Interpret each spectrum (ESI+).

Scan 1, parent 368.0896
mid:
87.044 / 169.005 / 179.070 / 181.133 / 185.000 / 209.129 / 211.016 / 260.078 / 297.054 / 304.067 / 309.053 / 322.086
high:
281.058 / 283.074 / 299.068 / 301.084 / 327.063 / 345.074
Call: Losses from the precursor: CH2O2 to 322.086. Small ions: 87.044 C4H7O2+. Formula: undetermined. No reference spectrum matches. Elutes at 184 s.

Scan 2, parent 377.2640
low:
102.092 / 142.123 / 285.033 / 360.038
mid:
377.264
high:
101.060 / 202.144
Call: Formula candidates: C18H37N2O6+ (90% of fragment height). Under C18H37N2O6+: fragment formulas: 202.144 C10H20NO3+, 101.060 C5H9O2+. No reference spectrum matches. Elutes at 184 s.

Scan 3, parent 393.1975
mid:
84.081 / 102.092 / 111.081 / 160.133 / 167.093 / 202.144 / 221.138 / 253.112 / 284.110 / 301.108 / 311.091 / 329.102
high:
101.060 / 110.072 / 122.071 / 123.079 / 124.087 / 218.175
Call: Small ions: 167.093 C7H11N4O+, 124.087 C6H10N3+, 122.071 C6H8N3+, 111.081 C7H11O+, 110.072 C5H8N3+, 102.092 C5H12NO+, 101.060 C5H9O2+, 84.081 C5H10N+. Possible markers: 110.072 (histidine immonium). Formula candidates: C15H29N4O8+ (85% of fragment height). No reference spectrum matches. Elutes at 185 s.

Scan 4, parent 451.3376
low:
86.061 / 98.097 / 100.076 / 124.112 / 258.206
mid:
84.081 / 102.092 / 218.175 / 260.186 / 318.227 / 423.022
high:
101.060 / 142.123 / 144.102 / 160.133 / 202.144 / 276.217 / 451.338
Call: Small ions: 102.092 C5H12NO+, 101.060 C5H9O2+, 84.081 C5H10N+. Formula candidates: C22H47N2O7+ (93% of fragment height). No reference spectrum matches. Elutes at 186 s.

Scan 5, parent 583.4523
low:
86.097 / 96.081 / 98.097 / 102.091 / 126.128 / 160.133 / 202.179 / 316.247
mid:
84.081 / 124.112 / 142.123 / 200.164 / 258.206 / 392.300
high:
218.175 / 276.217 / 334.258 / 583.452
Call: Small ions: 124.112 C8H14N+, 84.081 C5H10N+. Formula candidates: C29H63N2O9+ (96% of fragment height). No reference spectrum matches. Elutes at 187 s.

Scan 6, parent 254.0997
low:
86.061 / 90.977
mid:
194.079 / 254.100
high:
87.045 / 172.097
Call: Tentatively 2-[acetyl(2-acetyloxyethyl)amino]ethyl acetate, CC(=O)OCCN(CCOC(C)=O)C(C)=O (C10H17NO5, [M+Na]+). Class: Carboxylic acids and derivatives. Elutes at 190 s.
Peak formulas, by exact mass: 87.045 = C4H7O2+; 172.097 = C8H14NO3+; 194.079 = C8H13NNaO3+; 254.100 = C10H17NNaO5+ precursor
Chance of each structure for C10H17NO5 [M+Na]+: 0.65 2-[acetyl(2-acetyloxyethyl)amino]ethyl acetate, CC(=O)OCCN(CCOC(C)=O)C(C)=O; 0.35 none of these

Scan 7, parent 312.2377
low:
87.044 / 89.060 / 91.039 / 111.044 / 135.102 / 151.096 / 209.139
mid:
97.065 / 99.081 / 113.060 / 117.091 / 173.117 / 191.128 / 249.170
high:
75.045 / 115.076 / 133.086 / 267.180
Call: Ion C14H34NO6+, likely [M+NH4]+ of C14H30O6; structure open. Elutes at 191 s.
Peak formulas, by exact mass: 75.045 = C3H7O2+; 91.039 = C3H7O3+; 97.065 = C6H9O+; 99.081 = C6H11O+; 113.060 = C6H9O2+; 115.076 = C6H11O2+; 117.091 = C6H13O2+; 133.086 = C6H13O3+; 249.170 = C12H25O5+; 267.180 = C12H27O6+

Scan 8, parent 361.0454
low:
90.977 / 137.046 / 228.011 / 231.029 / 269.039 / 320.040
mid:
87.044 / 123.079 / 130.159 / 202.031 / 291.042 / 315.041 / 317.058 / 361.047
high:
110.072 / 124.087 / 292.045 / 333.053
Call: Losses from the precursor: CH2O2 to 315.041. Small ions: 130.159 C8H20N+, 124.087 C6H10N3+, 110.072 C5H8N3+, 87.044 C4H7O2+. Possible markers: 110.072 (histidine immonium). Formula: undetermined. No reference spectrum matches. Elutes at 191 s.

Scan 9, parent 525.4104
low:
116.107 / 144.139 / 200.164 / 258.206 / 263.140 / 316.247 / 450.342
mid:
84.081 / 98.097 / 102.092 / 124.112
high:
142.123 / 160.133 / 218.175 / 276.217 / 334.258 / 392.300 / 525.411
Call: Ion C26H57N2O8+, likely [M+H]+ of C26H56N2O8; structure open. Class: Organooxygen compounds. Elutes at 193 s.
Peak formulas, by exact mass: 84.081 = C5H10N+; 98.097 = C6H12N+; 102.092 = C5H12NO+; 116.107 = C6H14NO+; 124.112 = C8H14N+; 142.123 = C8H16NO+; 160.133 = C8H18NO2+; 218.175 = C11H24NO3+; 276.217 = C14H30NO4+; 334.258 = C17H36NO5+; 392.300 = C20H42NO6+; 525.411 = C26H57N2O8+ precursor
Chance of each structure for C26H56N2O8 [M+H]+: 0.48 CC(O)COC(C)CN(CCN(CC(C)OCC(C)O)CC(C)OCC(C)O)CC(C)OCC(C)O; 0.04 CC(CO)OCC(C)N(CCN(CC(C)OC(C)CO)C(C)COC(C)CO)CC(C)OC(C)CO; 0.48 none of these

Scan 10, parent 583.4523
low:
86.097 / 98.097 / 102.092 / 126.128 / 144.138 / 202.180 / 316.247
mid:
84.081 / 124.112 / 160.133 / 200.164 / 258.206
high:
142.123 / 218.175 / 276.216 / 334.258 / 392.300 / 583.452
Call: Small ions: 124.112 C8H14N+, 84.081 C5H10N+. Formula candidates: C29H63N2O9+ (94% of fragment height). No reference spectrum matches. Elutes at 193 s.

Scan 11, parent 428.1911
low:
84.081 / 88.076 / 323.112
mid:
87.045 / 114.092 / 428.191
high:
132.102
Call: Ion formula probably C20H30NO9+. Elutes at 195 s.
Peak formulas, by exact mass: 87.045 = C4H7O2+; 88.076 = C4H10NO+; 114.092 = C6H12NO+; 132.102 = C6H14NO2+; 428.191 = C20H30NO9+ precursor

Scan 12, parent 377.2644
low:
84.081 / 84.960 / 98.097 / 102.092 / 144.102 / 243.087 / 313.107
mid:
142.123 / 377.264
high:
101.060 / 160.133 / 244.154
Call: Formula candidates: C18H37N2O6+ (87% of fragment height). Under C18H37N2O6+: assigned ions: 244.154 C12H22NO4+, 160.133 C8H18NO2+, 142.123 C8H16NO+, 101.060 C5H9O2+. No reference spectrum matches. Elutes at 197 s.

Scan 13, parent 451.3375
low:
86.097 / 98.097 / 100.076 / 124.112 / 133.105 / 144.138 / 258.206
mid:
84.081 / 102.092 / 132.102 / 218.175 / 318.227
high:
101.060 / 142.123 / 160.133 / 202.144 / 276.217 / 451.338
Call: Formula candidates: C22H47N2O7+ (97% of fragment height). Under C22H47N2O7+: fragment formulas: 318.227 C16H32NO5+, 276.217 C14H30NO4+, 218.175 C11H24NO3+, 202.144 C10H20NO3+, 160.133 C8H18NO2+, 142.123 C8H16NO+, 132.102 C6H14NO2+, 102.092 C5H12NO+, 101.060 C5H9O2+, 84.081 C5H10N+. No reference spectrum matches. Elutes at 197 s.

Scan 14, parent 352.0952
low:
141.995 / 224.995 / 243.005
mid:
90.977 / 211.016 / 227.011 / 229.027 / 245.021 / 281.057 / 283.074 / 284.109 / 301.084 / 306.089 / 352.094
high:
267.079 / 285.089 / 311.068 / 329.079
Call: Reads as iron adduct ion (FeC14H22N3O4+). A better scan would help confirm this. Elutes at 198 s.

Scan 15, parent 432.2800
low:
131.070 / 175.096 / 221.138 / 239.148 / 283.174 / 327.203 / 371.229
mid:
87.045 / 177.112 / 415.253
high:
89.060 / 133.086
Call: [M+NH4]+ of C18H38O10, probably Nonaethylene glycol, OCCOCCOCCOCCOCCOCCOCCOCCOCCO. Elutes at 198 s.
Peak formulas, by exact mass: 87.045 = C4H7O2+; 89.060 = C4H9O2+ (*CCOCCO); 133.086 = C6H13O3+ (*CCOCCOCCO); 177.112 = C8H17O4+ (*CCOCCOCCOCCO); 415.253 = C18H39O10+
Chance of each structure for C18H38O10 [M+NH4]+: 0.88 Nonaethylene glycol, OCCOCCOCCOCCOCCOCCOCCOCCOCCO; 0.12 none of these

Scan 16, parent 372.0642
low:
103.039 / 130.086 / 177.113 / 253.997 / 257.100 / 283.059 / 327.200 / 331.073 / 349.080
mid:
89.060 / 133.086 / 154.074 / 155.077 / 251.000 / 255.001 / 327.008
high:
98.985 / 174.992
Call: Small ions: 133.086 C6H13O3+, 89.060 C4H9O2+. Formula: undetermined. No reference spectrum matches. Elutes at 199 s.

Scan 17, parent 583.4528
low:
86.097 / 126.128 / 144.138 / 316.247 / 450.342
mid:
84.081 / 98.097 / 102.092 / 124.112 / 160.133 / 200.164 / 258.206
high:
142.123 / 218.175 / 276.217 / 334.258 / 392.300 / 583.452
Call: Small ions: 124.112 C8H14N+, 102.092 C5H12NO+, 98.097 C6H12N+, 84.081 C5H10N+. Formula: undetermined. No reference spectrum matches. Elutes at 199 s.

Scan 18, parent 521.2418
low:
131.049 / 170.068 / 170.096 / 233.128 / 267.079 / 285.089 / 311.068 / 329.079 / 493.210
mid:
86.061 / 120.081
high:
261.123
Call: The ion at 261.123 would be the monomer if this is a proton-bound dimer. Small ions: 120.081 C8H10N+, 86.061 C4H8NO+. Possible markers: 120.081 (phenylalanine immonium). Formula: undetermined. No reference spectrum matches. Elutes at 200 s.

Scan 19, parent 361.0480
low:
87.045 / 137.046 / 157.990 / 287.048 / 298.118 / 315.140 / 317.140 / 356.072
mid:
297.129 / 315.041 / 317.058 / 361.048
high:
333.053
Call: Losses from the precursor: CO to 333.053. Formula candidates: C17H14O7P+ (62% of fragment height). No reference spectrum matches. Elutes at 200 s.

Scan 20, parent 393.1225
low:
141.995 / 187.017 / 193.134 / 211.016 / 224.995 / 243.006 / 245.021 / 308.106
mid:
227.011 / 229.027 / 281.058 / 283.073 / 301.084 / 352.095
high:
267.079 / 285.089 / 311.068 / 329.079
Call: Reads as iron adduct ion (FeC18H27NO5+). Elutes at 201 s.

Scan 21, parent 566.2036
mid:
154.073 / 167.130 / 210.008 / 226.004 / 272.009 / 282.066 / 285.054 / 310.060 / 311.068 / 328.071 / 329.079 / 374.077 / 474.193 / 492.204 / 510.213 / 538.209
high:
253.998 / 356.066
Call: Losses from the precursor: CO to 538.209. Formula: undetermined. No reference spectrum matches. Elutes at 202 s.

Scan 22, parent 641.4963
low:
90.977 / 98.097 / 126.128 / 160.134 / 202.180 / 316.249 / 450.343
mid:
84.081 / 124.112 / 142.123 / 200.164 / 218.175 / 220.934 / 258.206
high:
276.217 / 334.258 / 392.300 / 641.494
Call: Ion formula probably C32H69N2O10+. Elutes at 202 s.
Peak formulas, by exact mass: 84.081 = C5H10N+; 124.112 = C8H14N+; 126.128 = C8H16N+; 142.123 = C8H16NO+; 200.164 = C11H22NO2+; 218.175 = C11H24NO3+; 258.206 = C14H28NO3+; 276.217 = C14H30NO4+; 334.258 = C17H36NO5+; 392.300 = C20H42NO6+; 641.494 = C32H69N2O10+ precursor

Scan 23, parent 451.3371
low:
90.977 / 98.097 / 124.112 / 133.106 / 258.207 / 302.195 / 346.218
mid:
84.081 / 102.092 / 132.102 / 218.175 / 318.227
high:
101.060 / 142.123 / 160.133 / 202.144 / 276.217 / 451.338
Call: Small ions: 142.123 C8H16NO+, 132.102 C6H14NO2+, 102.092 C5H12NO+, 101.060 C5H9O2+, 84.081 C5H10N+. Formula candidates: C22H47N2O7+ (91% of fragment height). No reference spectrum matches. Elutes at 204 s.

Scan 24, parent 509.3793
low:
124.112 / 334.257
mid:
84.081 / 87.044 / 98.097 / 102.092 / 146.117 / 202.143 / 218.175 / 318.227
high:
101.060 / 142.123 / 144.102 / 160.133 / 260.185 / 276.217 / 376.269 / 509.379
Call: Small ions: 144.102 C7H14NO2+, 102.092 C5H12NO+, 101.060 C5H9O2+, 98.097 C6H12N+, 87.044 C4H7O2+, 84.081 C5H10N+. Formula candidates: C25H53N2O8+ (92% of fragment height). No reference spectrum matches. Elutes at 204 s.

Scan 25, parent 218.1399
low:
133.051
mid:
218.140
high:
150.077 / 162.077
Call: Tentatively 9-methyl-N-(3-methylbut-2-enyl)purin-6-amine, CC(C)=CCNc1ncnc2c1ncn2C (C11H15N5, [M+H]+). Elutes at 204 s.
Peak formulas, by exact mass: 150.077 = C6H8N5+; 162.077 = C7H8N5+; 218.140 = C11H16N5+ precursor
Chance of each structure for C11H15N5 [M+H]+: 0.51 9-methyl-N-(3-methylbut-2-enyl)purin-6-amine, CC(C)=CCNc1ncnc2c1ncn2C; 0.07 CC(C)=CCNc1ncnc2c1cnn2C; 0.07 7-methyl-N-(3-methylbut-2-enyl)purin-6-amine, CC(C)=CCNc1ncnc2ncn(C)c12; 0.35 none of these

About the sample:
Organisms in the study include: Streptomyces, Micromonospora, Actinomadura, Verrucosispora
Instrument: Q Exactive
Time: 7 days
Extract: ethyl acetate
Material: bacterial culture crude extract
Strain: PTE-011
Medium: medium A1
Method: Q Exactive, C18, positive mode
Dataset: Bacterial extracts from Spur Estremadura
